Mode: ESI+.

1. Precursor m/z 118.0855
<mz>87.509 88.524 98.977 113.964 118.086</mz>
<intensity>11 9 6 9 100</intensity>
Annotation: Ion formula probably C5H12NO2+. Possibly formed in the source. RT 2.4 min.

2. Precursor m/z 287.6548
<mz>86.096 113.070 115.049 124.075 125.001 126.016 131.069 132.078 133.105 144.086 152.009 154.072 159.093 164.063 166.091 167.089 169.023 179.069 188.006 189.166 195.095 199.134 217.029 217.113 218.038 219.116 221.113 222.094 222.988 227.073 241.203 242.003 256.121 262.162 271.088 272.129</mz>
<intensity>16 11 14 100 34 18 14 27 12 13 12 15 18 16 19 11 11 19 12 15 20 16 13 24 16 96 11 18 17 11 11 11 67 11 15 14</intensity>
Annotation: By mass alone: 86.096 C5H12N+. Formula: undetermined. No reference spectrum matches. RT 2.5 min.

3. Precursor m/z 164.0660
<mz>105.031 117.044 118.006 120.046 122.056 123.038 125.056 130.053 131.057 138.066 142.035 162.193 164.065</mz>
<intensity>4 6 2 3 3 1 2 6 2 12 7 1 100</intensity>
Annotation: Neutral losses: C2H2O to 122.056. Formula: undetermined. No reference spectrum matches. RT 2.6 min.

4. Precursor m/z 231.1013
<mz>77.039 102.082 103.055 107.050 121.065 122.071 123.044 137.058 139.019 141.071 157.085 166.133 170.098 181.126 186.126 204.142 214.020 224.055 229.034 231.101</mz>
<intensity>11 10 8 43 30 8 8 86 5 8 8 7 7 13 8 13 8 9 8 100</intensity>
<ion>"C6H5+" "" "C8H7+" "" "C8H9O+" "" "C7H7O2+" "C8H9O2+" "" "" "" "" "" "" "" "" "" "" "" "C14H15O3+ (precursor)"</ion>
Annotation: Likely formula C14H14O3 ([M+H]+, ion C14H15O3+). RT 2.8 min.
Chance of each structure for C14H14O3 [M+H]+: Dihydroresveratrol, Oc1ccc(CCc2cc(O)cc(O)c2)cc1 (0.33); Demethylbatatasin IV, Oc1cc(O)cc(CCc2ccccc2O)c1 (0.04); 4-[2-(4-hydroxyphenyl)ethyl]benzene-1,3-diol, Oc1ccc(CCc2ccc(O)cc2O)cc1 (0.03); something else (0.60)

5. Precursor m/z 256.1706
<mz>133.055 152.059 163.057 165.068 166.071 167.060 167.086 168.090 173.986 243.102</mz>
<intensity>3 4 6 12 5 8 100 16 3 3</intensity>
<ion>"" "" "" "" "" "" "C13H11+" "" "" ""</ion>
Annotation: Ion formula probably C17H22NO+. A better scan would help confirm this. RT 2.9 min.

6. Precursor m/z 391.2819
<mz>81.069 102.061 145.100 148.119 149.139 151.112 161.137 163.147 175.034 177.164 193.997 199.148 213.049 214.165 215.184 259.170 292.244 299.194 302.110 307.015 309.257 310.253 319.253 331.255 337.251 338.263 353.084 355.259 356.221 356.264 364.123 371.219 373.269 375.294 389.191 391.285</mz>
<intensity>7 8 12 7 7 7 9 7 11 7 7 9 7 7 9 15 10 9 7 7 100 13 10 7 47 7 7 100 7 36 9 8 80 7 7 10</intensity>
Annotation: Ion formula probably C24H39O4+. RT 3.9 min.

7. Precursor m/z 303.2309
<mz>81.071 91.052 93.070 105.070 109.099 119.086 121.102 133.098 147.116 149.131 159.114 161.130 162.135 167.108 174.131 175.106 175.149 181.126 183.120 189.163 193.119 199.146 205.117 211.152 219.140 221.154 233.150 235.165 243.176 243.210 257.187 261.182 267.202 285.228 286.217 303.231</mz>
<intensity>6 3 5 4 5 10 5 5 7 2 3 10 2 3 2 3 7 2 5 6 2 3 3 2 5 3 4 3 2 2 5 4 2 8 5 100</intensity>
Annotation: Ion formula C20H31O2+; adduct and structure open. RT 6.0 min.

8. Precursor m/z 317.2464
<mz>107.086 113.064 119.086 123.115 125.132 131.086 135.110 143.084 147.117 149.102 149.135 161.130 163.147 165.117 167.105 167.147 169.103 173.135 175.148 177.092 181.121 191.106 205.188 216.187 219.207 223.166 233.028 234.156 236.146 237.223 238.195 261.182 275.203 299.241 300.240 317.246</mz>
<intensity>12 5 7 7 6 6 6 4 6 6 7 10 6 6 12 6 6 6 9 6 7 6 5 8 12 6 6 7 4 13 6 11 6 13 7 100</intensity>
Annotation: Ion formula probably C21H33O2+. A better scan would help confirm this. RT 6.2 min.

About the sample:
Species: Homo sapiens
Acquired on: maXis
Study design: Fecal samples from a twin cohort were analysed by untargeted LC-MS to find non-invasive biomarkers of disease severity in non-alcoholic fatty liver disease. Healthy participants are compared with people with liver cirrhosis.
Sample: material: feces; clinical group: liver cirrhosis; extract: methanol-water (1:1); method: reverse phase C18, ESI positive, maXis II
Data set: twin study
Tags: fecal, NAFLD, twins
Accession: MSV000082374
